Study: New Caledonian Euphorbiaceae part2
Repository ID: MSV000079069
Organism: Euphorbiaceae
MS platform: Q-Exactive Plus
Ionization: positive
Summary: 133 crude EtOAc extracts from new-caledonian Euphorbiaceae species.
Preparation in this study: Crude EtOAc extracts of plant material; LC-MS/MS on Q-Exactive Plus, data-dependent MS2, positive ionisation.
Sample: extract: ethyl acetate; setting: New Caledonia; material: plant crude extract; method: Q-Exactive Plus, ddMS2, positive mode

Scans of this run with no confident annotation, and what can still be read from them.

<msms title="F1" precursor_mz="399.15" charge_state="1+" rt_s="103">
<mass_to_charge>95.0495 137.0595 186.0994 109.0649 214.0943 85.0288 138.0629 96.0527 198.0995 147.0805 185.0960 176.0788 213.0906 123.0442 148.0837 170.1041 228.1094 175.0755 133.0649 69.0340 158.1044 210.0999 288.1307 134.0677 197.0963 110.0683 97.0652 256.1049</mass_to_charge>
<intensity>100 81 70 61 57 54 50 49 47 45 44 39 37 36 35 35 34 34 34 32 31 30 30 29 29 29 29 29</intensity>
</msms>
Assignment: Low-mass fragments fit 170.1041 C6H12N5O+, 123.0442 C7H7O2+, 109.0649 C7H9O+, 97.0652 C6H9O+, 95.0495 C6H7O+, 85.0288 C4H5O2+, 69.0340 C4H5O+.

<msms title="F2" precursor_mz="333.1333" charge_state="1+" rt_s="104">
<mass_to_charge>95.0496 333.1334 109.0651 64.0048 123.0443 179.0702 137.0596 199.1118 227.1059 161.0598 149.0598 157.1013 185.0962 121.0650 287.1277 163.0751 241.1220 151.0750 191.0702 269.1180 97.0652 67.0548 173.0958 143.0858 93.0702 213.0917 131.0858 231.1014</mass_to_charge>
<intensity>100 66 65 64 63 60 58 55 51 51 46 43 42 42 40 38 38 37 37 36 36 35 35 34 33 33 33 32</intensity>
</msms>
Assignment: Low-mass fragments fit 157.1013 C12H13+, 143.0858 C11H11+, 131.0858 C10H11+, 123.0443 C7H7O2+, 121.0650 C8H9O+, 109.0651 C7H9O+, 97.0652 C6H9O+, 95.0496 C6H7O+, 93.0702 C7H9+, 67.0548 C5H7+.

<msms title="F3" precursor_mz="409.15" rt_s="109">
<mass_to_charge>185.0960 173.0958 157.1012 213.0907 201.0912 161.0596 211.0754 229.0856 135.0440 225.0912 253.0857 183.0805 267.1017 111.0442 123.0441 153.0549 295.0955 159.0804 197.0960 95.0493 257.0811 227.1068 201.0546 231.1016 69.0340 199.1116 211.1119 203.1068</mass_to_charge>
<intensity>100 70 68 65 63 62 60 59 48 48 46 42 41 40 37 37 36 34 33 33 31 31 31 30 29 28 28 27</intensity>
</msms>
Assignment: Low-mass fragments fit 157.1012 C12H13+, 153.0549 C8H9O3+, 123.0441 C7H7O2+, 111.0442 C6H7O2+, 95.0493 C6H7O+, 69.0340 C4H5O+.

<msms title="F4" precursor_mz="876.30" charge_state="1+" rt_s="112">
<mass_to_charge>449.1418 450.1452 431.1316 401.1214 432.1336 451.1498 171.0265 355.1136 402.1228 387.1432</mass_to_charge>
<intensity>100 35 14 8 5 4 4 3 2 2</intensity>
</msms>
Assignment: Best ion formula, uncertain: C40H52NaO20+. The selected precursor is its M+1 isotope peak. Confidence 0.69.

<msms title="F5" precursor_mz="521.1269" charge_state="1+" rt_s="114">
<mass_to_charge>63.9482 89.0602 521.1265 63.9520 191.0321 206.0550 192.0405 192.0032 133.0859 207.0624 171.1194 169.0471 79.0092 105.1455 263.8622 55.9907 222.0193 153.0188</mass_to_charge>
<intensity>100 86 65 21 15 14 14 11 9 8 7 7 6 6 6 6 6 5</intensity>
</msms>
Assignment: Low-mass fragments fit 133.0859 C6H13O3+, 89.0602 C4H9O2+. Commonly read as 89.0602 (polyethylene glycol unit), though other structures fit.

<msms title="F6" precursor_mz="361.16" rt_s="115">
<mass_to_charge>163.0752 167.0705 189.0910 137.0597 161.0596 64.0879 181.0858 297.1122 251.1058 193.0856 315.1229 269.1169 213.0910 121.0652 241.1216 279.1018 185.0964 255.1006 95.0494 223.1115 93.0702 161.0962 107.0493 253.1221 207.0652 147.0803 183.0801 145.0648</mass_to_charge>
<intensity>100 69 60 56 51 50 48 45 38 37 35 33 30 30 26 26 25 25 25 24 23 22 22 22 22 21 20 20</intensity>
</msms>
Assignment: Low-mass fragments fit 121.0652 C8H9O+, 107.0493 C7H7O+, 95.0494 C6H7O+, 93.0702 C7H9+.

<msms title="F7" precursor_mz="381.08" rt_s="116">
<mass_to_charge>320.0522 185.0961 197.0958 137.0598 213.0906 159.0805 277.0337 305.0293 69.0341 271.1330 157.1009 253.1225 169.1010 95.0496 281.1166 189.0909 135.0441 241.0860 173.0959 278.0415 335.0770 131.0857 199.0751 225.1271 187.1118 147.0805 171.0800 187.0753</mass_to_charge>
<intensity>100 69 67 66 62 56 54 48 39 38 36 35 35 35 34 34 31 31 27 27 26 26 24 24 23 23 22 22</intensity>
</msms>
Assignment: Low-mass fragments fit 169.1010 C13H13+, 157.1009 C12H13+, 131.0857 C10H11+, 95.0496 C6H7O+, 69.0341 C4H5O+.

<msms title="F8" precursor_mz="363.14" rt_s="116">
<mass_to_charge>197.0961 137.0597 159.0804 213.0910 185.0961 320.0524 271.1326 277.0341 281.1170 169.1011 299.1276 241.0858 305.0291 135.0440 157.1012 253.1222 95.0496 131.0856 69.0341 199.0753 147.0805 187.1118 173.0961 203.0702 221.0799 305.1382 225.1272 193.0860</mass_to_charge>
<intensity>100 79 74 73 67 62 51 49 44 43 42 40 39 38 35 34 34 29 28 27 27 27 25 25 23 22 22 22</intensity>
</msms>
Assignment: Low-mass fragments fit 169.1011 C13H13+, 157.1012 C12H13+, 131.0856 C10H11+, 95.0496 C6H7O+, 69.0341 C4H5O+.

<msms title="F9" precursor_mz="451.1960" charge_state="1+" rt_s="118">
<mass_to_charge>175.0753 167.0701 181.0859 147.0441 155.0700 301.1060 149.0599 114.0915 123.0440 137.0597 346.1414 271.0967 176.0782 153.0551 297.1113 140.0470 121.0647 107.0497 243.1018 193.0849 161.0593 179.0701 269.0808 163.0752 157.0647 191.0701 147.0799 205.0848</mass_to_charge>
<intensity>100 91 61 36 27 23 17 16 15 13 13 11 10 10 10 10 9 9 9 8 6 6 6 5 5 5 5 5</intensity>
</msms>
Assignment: Low-mass fragments fit 153.0551 C8H9O3+, 123.0440 C7H7O2+, 121.0647 C8H9O+, 114.0915 C6H12NO+, 107.0497 C7H7O+.

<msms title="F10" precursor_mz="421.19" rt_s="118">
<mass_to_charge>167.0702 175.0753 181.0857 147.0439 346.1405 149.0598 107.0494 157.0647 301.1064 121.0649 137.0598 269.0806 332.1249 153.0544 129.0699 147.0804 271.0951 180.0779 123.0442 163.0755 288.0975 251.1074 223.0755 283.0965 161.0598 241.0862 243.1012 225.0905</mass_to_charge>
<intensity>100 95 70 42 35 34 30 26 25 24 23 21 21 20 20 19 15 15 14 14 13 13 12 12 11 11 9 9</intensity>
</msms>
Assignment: Low-mass fragments fit 129.0699 C10H9+, 123.0442 C7H7O2+, 121.0649 C8H9O+, 107.0494 C7H7O+.

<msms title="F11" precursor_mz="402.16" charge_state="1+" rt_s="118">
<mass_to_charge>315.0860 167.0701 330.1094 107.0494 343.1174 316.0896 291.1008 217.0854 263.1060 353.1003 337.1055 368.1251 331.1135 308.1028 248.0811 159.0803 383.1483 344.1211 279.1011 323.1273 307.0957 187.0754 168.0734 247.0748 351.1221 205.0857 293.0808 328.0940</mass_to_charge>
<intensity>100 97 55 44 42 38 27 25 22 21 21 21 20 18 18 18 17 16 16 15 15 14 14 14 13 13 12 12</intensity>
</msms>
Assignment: Reads as calcium adduct ion (CaC14H34O8S+). Confidence 0.70.

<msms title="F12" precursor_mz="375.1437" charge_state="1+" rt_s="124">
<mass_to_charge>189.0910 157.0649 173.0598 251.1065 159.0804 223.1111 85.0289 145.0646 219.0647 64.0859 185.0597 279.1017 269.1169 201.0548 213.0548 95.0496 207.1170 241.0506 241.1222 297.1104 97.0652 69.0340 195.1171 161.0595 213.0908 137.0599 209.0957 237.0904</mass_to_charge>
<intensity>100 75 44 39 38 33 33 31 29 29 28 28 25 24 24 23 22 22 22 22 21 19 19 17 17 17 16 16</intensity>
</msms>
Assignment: Low-mass fragments fit 97.0652 C6H9O+, 95.0496 C6H7O+, 85.0289 C4H5O2+, 69.0340 C4H5O+.

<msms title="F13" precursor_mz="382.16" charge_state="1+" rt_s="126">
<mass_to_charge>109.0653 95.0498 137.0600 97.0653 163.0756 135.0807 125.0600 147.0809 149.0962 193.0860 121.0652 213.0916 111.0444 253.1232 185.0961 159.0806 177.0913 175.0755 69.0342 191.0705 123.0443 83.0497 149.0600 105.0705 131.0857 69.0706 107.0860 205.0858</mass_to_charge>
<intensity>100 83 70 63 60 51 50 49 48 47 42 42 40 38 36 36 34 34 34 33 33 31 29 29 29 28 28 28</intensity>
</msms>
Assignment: Low-mass fragments fit 149.0962 C10H13O+, 137.0600 C8H9O2+, 135.0807 C9H11O+, 131.0857 C10H11+, 125.0600 C7H9O2+, 123.0443 C7H7O2+, 121.0652 C8H9O+, 111.0444 C6H7O2+, 109.0653 C7H9O+, 107.0860 C8H11+, 105.0705 C8H9+, 97.0653 C6H9O+, 95.0498 C6H7O+, 83.0497 C5H7O+.

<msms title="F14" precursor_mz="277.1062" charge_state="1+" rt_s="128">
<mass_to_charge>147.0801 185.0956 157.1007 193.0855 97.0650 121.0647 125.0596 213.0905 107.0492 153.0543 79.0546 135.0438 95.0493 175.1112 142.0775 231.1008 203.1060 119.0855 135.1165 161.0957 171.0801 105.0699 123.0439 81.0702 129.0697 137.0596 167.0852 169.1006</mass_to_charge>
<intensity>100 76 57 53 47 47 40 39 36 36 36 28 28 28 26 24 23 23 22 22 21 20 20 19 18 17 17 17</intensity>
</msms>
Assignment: Low-mass fragments fit 135.1165 C10H15+, 129.0697 C10H9+, 125.0596 C7H9O2+, 123.0439 C7H7O2+, 121.0647 C8H9O+, 119.0855 C9H11+, 107.0492 C7H7O+, 105.0699 C8H9+, 97.0650 C6H9O+, 95.0493 C6H7O+, 81.0702 C6H9+, 79.0546 C6H7+.

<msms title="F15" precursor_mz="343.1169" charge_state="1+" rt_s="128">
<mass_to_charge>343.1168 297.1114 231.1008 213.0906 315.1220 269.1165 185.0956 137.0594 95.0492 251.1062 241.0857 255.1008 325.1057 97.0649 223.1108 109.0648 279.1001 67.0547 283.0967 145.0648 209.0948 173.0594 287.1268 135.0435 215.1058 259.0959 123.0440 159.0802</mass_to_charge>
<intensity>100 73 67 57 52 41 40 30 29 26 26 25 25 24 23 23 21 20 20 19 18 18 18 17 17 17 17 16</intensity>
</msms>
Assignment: Low-mass fragments fit 159.0802 C11H11O+, 123.0440 C7H7O2+, 109.0648 C7H9O+, 97.0649 C6H9O+, 95.0492 C6H7O+, 67.0547 C5H7+.

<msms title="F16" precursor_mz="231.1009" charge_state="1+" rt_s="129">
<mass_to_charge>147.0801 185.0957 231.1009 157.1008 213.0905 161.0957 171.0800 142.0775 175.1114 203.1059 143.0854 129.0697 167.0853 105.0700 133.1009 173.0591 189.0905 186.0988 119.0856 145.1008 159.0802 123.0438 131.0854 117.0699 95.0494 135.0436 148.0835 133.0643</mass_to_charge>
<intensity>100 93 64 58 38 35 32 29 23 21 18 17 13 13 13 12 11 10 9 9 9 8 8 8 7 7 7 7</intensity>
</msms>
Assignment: Low-mass fragments fit 145.1008 C11H13+, 143.0854 C11H11+, 133.1009 C10H13+, 131.0854 C10H11+, 129.0697 C10H9+, 123.0438 C7H7O2+, 119.0856 C9H11+, 117.0699 C9H9+, 105.0700 C8H9+, 95.0494 C6H7O+.

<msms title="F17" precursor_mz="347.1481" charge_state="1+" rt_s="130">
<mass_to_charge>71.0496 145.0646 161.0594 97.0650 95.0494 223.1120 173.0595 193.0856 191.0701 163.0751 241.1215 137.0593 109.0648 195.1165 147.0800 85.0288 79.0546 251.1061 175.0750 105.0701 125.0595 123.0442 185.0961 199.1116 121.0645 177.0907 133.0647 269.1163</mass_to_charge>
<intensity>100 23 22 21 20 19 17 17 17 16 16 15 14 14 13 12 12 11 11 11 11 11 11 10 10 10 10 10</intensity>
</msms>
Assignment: Low-mass fragments fit 145.0646 C10H9O+, 125.0595 C7H9O2+, 123.0442 C7H7O2+, 109.0648 C7H9O+, 105.0701 C8H9+, 97.0650 C6H9O+, 95.0494 C6H7O+, 85.0288 C4H5O2+, 79.0546 C6H7+, 71.0496 C4H7O+.

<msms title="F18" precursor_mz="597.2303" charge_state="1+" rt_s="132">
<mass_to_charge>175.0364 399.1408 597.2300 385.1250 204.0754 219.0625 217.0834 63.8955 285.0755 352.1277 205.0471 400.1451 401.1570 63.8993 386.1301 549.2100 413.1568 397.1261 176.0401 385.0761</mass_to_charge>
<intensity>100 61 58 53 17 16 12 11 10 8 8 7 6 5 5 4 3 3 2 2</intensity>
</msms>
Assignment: Unassigned.

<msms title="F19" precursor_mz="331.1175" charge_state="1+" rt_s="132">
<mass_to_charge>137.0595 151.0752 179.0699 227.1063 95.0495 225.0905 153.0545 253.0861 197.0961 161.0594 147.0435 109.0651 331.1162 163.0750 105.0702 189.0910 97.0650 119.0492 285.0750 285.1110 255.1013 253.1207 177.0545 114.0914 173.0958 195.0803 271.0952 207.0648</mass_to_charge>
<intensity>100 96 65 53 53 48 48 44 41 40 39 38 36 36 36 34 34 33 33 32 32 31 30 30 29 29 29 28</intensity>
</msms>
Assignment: Low-mass fragments fit 153.0545 C8H9O3+, 114.0914 C6H12NO+, 109.0651 C7H9O+, 105.0702 C8H9+, 97.0650 C6H9O+, 95.0495 C6H7O+.
